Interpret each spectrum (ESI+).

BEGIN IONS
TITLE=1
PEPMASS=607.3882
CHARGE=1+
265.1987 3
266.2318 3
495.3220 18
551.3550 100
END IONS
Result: Ion formula probably C38H56O4P+. This scan alone may not settle the call. Some main peaks are unassigned, so the spectrum may be mixed. RT = 54.4 min

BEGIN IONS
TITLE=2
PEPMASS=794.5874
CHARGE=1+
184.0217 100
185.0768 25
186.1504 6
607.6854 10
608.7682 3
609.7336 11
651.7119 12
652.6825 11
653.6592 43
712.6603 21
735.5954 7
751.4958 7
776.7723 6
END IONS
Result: Ion formula probably C42H85NO10P+. This scan alone may not settle the call. RT = 53.5 min

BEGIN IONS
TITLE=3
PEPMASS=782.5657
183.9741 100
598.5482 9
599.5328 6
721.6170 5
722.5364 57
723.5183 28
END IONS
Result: Ion formula probably C44H81NO8P+. This scan alone may not settle the call. Some main peaks are unassigned, so the spectrum may be mixed. RT = 54.2 min

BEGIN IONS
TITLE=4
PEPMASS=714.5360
146.9816 84 C2H5NaO4P+
184.0729 17
211.2054 4 C14H27O+
509.4914 81 C33H65O3+
531.4733 23 C33H64NaO3+
655.4658 100 C35H69NaO7P+ (C3H9N lost)
714.5371 8 precursor
END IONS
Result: Probably PC O-30:0, C38H78NO7P, as [M+Na]+. RT = 54.1 min

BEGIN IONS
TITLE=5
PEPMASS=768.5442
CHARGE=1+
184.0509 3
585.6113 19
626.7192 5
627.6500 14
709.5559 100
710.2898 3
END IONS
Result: Ion formula probably C41H80NNaO8P+. This scan alone may not settle the call. RT = 53.8 min

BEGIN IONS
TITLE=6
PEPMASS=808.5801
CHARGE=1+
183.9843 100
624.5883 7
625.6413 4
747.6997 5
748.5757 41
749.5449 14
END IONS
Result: Ion formula probably C46H83NO8P+. This scan alone may not settle the call. Some main peaks are unassigned, so the spectrum may be mixed. RT = 53.8 min

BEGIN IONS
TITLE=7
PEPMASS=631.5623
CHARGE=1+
93.0695 6 C7H9+
95.0851 50 C7H11+
97.0644 8 C6H9O+
97.1008 16 C7H13+
107.0852 6 C8H11+
109.1009 36 C8H13+
111.1164 9 C8H15+
119.0852 6 C9H11+
121.1010 13 C9H13+
123.1165 20 C9H15+
133.1010 8 C10H13+
135.1165 9 C10H15+
137.1323 10 C10H17+
147.1166 6 C11H15+
149.1326 4
151.1480 4 C11H19+
161.1324 12 C12H17+
175.1478 7 C13H19+
191.1793 4 C14H23+
267.2679 10 C18H35O+
273.2572 11 C20H33+
341.3043 100 C21H41O3+
395.3147 11 C24H43O4+
631.5651 82 precursor
END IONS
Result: Likely formula C41H76O5 ([M+H-H2O]+, ion C41H75O4+). Class: Glycerolipids. RT = 54.4 min

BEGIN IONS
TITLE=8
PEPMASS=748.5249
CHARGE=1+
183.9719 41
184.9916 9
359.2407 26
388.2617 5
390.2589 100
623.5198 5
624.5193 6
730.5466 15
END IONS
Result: Ion formula probably C43H75NO7P+. This scan alone may not settle the call. RT = 53.5 min

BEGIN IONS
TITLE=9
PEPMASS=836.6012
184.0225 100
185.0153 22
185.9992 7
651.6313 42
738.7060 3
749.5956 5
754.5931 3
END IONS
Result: Ion formula probably C48H85NO8P+. What was isolated is the M+2 isotope of that ion. RT = 53.6 min

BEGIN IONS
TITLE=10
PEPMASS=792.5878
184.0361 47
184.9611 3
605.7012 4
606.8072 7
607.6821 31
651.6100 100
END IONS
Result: Ion formula probably C46H83NO7P+. RT = 54.2 min

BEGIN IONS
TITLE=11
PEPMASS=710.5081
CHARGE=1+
252.2191 3
350.2256 100
361.2617 35 C22H35NO3+•
585.5322 6
586.5285 9
692.5236 13
END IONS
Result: Ion formula C40H73NO7P+; adduct and structure open. Class: Glycerophospholipids. This scan alone may not settle the call. RT = 53.7 min

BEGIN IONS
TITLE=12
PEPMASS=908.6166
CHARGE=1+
283.0841 12 C16H13NO4+•
286.9700 36
287.9567 6
306.0723 5 C11H17NO7P+
308.1531 5
348.1776 10 C12H31NO8P+
355.1380 6 C17H23O8+
359.3190 21 C24H41NO+•
364.3291 36
438.4324 5
441.6859 5
479.3519 5 C32H47O3+
502.4840 33 C30H64NO4+
503.3094 6
526.5314 7
561.4889 12 C36H65O4+
566.6784 6
579.5966 8
581.6399 5
624.4858 5
625.3276 5
626.4921 26 C36H69NO5P+
627.6872 14
628.4698 7 C35H67NO6P+
645.7142 4
649.7458 14
652.4160 7 C32H63NO10P+
722.5658 79 C39H81NO8P+
723.6756 15
737.5527 5 C43H77O9+
791.9390 5
848.6036 100 C45H87NO11P+ (C2H4O2 lost)
849.6661 27
873.8823 4
890.8106 46
891.7393 17
END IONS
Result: Ion formula probably C47H91NO13P+. This scan alone may not settle the call. RT = 53.5 min

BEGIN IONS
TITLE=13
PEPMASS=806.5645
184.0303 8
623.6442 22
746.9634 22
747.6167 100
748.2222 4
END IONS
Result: Ion formula probably C46H81NO8P+. Some main peaks are unassigned, so the spectrum may be mixed. RT = 53.4 min

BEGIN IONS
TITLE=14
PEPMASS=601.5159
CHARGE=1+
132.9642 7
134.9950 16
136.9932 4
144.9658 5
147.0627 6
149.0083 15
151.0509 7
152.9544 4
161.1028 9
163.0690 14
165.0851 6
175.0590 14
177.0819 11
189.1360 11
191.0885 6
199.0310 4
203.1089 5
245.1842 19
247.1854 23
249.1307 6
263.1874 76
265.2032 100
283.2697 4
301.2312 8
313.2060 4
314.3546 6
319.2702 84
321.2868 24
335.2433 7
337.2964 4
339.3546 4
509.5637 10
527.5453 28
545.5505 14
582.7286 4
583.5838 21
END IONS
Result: Ion formula probably C39H69O4+. This scan alone may not settle the call. Some main peaks are unassigned, so the spectrum may be mixed. RT = 54.3 min

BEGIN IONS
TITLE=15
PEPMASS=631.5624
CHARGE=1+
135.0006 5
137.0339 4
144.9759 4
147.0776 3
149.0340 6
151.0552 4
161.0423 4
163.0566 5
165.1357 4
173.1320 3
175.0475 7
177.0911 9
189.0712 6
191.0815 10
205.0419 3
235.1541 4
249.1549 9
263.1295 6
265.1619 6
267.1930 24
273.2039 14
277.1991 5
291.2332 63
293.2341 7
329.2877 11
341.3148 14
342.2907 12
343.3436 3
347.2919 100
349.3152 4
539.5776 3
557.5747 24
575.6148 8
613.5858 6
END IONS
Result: Ion formula probably C41H75O4+. This scan alone may not settle the call. RT = 53.5 min

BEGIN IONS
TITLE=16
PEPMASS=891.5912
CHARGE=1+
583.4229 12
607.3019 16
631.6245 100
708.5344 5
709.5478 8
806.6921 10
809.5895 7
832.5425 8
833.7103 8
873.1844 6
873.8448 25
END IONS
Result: Ion formula probably C47H88O13P+. Another ion of the same compound would help confirm this. RT = 53.6 min

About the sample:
Organism or sample type: Homo sapiens
Mass spectrometer: LTQ Orbitrap Velos
Method: lipidomics, positive mode
Time: 12 hours
Material: Calu-3 2B4 cells
Treatment: icMERS-CoV infection
Data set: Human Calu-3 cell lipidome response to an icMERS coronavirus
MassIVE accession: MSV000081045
